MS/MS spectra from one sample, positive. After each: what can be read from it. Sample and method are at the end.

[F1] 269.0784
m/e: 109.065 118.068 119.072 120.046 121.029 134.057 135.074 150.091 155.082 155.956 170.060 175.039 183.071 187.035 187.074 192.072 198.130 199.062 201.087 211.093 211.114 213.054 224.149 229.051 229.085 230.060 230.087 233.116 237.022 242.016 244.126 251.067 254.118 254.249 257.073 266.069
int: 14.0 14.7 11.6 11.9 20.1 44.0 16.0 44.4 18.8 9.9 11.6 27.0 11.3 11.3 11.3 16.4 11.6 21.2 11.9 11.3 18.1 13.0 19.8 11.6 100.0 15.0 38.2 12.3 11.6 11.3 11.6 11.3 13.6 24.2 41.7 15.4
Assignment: Tentative composition C14H14NaO4+. This scan alone may not settle the call. Some main peaks are unassigned, so the spectrum may be mixed. Eluted at 5.4 min.

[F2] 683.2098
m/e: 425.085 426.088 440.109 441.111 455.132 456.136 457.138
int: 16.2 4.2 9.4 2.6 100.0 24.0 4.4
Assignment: No annotation. Eluted at 5.5 min.

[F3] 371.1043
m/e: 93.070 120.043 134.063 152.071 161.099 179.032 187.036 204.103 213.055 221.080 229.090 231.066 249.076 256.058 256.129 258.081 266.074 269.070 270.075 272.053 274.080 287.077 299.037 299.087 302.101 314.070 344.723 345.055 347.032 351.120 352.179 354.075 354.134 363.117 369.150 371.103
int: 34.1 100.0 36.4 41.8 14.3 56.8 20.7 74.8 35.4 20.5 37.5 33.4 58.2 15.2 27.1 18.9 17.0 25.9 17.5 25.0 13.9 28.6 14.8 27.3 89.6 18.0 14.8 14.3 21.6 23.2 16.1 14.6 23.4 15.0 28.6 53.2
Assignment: Small ions: 93.070 C7H9+. Eluted at 5.5 min.

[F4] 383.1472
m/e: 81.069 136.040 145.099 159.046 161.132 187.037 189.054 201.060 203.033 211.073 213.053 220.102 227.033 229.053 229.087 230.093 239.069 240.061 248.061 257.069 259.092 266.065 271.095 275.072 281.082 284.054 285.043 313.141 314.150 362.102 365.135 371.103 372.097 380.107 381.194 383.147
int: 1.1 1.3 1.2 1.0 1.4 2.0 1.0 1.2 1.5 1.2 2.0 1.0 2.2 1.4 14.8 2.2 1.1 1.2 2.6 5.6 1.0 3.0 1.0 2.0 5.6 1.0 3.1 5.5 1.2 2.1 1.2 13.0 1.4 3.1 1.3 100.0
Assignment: Tentative composition C20H24NaO6+. Eluted at 5.5 min.

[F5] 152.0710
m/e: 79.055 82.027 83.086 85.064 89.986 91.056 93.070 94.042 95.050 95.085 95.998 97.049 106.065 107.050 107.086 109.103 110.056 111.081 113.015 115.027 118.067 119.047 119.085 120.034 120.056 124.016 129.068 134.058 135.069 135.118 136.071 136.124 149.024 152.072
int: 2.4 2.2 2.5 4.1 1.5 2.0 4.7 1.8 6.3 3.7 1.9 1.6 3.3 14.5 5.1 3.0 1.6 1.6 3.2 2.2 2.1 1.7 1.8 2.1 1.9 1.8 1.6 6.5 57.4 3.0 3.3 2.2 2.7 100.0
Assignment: Likely formula C8H9NO2 ([M+H]+, ion C8H10NO2+). This scan alone may not settle the call. Eluted at 5.5 min.
Assigned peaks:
152.072 C8H10NO2+ precursor
135.069 C8H9NO+•
107.050 C7H7O+ (CH3NO lost)
106.065 C7H8N+ (CH2O2 lost)
95.050 C6H7O+ (C2H3NO lost)
93.070 C7H9+ (CHNO2 lost)
85.064 C5H9O+ (C3HNO lost)
Structure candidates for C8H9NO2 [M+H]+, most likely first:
(NE)-N-[(4-methoxyphenyl)methylidene]hydroxylamine, COc1ccc(C=NO)cc1 (0.27)
CCC1=CC(=NO)C=CC1=O (0.08)
CC1=CC(=NO)C(C)=CC1=O (0.05)
not listed (0.60)

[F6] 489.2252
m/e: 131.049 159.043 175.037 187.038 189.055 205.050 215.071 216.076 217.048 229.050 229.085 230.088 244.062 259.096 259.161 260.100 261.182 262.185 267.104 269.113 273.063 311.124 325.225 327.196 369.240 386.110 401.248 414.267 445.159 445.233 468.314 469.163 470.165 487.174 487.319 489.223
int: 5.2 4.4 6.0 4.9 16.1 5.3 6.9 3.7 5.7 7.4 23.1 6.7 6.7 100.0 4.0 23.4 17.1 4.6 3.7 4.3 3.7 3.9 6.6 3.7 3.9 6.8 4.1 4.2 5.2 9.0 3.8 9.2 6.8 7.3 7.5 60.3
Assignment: Tentative composition C28H34NaO6+. Eluted at 5.6 min.
Assigned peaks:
489.223 C28H34NaO6+ precursor
261.182 C15H26NaO2+
259.096 C15H15O4+
229.085 C14H13O3+
229.050 C13H9O4+
215.071 C13H11O3+
205.050 C11H9O4+
189.055 C11H9O3+
187.038 C11H7O3+
175.037 C8H8NaO3+
159.043 C10H7O2+
131.049 C9H7O+

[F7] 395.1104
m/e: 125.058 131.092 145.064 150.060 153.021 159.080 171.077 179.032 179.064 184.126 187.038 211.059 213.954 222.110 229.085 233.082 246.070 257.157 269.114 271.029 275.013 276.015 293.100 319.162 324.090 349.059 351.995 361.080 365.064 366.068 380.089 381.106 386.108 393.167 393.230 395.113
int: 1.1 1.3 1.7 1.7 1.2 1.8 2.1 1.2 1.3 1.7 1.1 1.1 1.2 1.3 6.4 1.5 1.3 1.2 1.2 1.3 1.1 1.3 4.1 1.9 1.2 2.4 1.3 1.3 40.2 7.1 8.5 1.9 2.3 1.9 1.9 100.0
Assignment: Likely formula C20H20O7 ([M+Na]+, ion C20H20NaO7+). Class: Flavonoids. Eluted at 5.7 min.
Assigned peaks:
395.113 C20H20NaO7+ precursor
365.064 C18H14NaO7+ (C2H6 lost)
171.077 C10H12NaO+
159.080 C11H11O+
145.064 C10H9O+
Structure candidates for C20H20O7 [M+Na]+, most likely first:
Tangeritin, COc1ccc(-c2cc(=O)c3c(OC)c(OC)c(OC)c(OC)c3o2)cc1 (0.08)
Quercetin Pentamethyl Ether, COc1cc(OC)c2c(=O)c(OC)c(-c3ccc(OC)c(OC)c3)oc2c1 (0.06)
not listed (0.86)

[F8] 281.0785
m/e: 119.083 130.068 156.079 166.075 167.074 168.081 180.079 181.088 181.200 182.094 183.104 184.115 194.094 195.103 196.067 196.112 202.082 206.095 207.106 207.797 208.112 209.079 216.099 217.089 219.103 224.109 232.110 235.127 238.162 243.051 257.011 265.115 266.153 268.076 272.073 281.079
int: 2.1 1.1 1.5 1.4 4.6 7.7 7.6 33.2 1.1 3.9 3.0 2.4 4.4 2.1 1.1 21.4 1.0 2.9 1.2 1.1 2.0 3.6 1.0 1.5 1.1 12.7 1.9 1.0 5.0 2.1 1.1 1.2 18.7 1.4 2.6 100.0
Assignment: Tentative composition C15H14NaO4+. This scan alone may not settle the call. Eluted at 5.7 min.

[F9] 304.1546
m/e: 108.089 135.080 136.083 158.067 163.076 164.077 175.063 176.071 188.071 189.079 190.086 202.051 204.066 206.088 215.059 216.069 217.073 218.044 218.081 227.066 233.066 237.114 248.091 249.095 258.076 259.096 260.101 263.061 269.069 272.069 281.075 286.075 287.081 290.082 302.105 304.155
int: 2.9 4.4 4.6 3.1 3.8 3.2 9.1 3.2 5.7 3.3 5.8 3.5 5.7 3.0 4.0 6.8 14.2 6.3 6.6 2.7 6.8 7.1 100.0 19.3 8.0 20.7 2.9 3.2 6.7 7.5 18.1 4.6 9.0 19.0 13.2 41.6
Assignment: Likely formula C17H21NO4 ([M+H]+, ion C17H22NO4+). Class: Quinolines and derivatives. Eluted at 5.7 min.
Assigned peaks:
304.155 C17H22NO4+ precursor
259.096 C15H15O4+ (C2H7N lost)
248.091 C13H14NO4+ (C4H8 lost)
218.081 C12H12NO3+ (C5H10O lost)
218.044 C11H8NO4+ (C6H14 lost)
217.073 C12H11NO3+•
204.066 C11H10NO3+
190.086 C11H12NO2+
188.071 C11H10NO2+
135.080 C9H11O+
Structure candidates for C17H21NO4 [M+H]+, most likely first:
Preskimmianine, COc1ccc2c(OC)c(CC=C(C)C)c(=O)[nH]c2c1OC (0.30)
COc1c(CC=C(C)C)c(=O)n(C)c2c(OC)c(O)ccc12 (in silico) (0.03)
not listed (0.67)

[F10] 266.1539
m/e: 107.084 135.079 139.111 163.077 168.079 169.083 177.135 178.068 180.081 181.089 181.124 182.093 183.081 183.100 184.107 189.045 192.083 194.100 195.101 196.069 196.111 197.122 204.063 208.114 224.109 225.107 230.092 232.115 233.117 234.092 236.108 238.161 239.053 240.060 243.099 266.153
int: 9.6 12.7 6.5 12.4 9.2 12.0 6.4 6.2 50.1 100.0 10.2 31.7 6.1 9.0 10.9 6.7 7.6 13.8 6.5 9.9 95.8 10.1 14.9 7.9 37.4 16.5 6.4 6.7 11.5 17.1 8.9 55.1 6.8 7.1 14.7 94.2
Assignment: Composition C18H20NO+; not identified further. Eluted at 5.7 min.

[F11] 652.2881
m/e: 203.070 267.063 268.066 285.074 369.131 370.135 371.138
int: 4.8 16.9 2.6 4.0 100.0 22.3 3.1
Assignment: Ranked ion formulas (unconfirmed): C32H47NO11P+ (100% of fragment height). Eluted at 5.8 min.

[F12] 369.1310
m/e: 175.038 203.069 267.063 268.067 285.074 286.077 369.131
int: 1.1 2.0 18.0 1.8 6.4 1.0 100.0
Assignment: [M+Na]+ of C19H22O6; a weak lead is CC(C)CC(=O)OC1c2c(ccc3ccc(=O)oc23)OC(C)(C)C1O or something close to it. Class: Coumarins and derivatives. Eluted at 5.8 min.
Assigned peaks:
369.131 C19H22NaO6+ precursor
285.074 C14H14NaO5+ (C5H8O lost)
267.063 C14H12NaO4+
175.038 C10H7O3+
Structure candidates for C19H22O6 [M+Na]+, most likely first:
CCC(C)C(=O)OC1c2c(ccc3ccc(=O)oc23)OC(C)(C)C1O (0.08)
CC(C)CC(=O)OC1c2c(ccc3ccc(=O)oc23)OC(C)(C)C1O (0.04)
CCC(C)C(=O)OC1C(O)c2c(ccc3ccc(=O)oc23)OC1(C)C (0.04)
not listed (0.84)

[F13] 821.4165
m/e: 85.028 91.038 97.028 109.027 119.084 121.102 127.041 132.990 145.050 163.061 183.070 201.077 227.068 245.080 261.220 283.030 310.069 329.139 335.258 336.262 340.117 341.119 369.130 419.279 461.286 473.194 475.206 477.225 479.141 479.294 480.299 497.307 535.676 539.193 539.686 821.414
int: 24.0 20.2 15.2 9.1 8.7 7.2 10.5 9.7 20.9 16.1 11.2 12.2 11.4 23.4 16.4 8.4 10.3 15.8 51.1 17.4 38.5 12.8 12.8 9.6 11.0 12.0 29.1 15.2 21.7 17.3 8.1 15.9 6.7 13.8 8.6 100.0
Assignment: Tentative composition C39H65O18+. This scan alone may not settle the call. Eluted at 5.8 min.

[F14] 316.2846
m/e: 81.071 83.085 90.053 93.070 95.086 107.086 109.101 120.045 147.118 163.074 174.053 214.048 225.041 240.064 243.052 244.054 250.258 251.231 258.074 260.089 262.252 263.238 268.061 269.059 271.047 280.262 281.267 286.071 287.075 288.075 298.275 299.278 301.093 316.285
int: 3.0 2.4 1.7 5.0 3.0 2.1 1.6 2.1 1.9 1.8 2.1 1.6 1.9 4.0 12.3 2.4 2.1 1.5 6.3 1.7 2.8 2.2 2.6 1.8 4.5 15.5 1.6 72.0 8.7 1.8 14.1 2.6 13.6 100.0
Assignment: Likely formula C18H37NO3 ([M+H]+, ion C18H38NO3+). Eluted at 5.9 min.

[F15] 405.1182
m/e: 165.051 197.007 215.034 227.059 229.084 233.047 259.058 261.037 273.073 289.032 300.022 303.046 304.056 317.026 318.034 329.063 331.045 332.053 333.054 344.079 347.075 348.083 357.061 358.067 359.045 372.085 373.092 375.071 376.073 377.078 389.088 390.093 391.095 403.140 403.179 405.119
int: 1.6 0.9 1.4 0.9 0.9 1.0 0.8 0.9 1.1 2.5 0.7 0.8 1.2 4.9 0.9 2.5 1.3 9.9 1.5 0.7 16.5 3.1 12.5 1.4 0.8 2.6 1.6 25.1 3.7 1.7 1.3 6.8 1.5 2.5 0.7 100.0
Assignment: [M+H]+ of C20H20O9; a weak lead is 5,7-Dihydroxy-3,6,8,3',4'-pentamethoxyflavone, COc1ccc(-c2oc3c(OC)c(O)c(OC)c(O)c3c(=O)c2OC)cc1OC or something close to it. Class: Flavonoids. Eluted at 5.9 min.
Assigned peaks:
405.119 C20H21O9+ precursor
375.071 C18H15O9+ (C2H6 lost)
373.092 C19H17O8+ (CH4O lost)
372.085 C19H16O8+•
357.061 C18H13O8+ (C2H8O lost)
332.053 C16H12O8+•
331.045 C16H11O8+ (C4H10O lost)
215.034 C12H7O4+
Structure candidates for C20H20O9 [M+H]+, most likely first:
COc1ccc(-c2oc3c(OC)c(OC)c(O)c(O)c3c(=O)c2OC)cc1OC (0.16)
5,7-Dihydroxy-3,6,8,3',4'-pentamethoxyflavone, COc1ccc(-c2oc3c(OC)c(O)c(OC)c(O)c3c(=O)c2OC)cc1OC (0.11)
3,5-dihydroxy-6,7,8,3',4'-pentamethoxyflavone, COc1ccc(-c2oc3c(OC)c(OC)c(OC)c(O)c3c(=O)c2O)cc1OC (0.04)
not listed (0.69)

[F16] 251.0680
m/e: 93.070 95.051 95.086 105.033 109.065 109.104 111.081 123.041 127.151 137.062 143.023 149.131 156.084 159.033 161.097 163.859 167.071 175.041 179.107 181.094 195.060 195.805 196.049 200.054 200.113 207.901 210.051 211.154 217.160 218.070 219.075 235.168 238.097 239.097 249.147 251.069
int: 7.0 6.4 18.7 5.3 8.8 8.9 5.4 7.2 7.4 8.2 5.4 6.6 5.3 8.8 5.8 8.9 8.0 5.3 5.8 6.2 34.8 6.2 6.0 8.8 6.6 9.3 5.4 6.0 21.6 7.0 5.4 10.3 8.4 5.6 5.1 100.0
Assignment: Small ions: 167.071 C9H11O3+, 109.065 C7H9O+, 95.086 C7H11+, 93.070 C7H9+. Eluted at 5.9 min.

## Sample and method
Organism: Citrus sinensis
Mass spectrometer: maXis 4G
Preparation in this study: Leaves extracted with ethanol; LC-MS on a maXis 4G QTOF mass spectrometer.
Method: maXis 4G LC-MS
Extract: ethanol
Material: leaf
Dataset: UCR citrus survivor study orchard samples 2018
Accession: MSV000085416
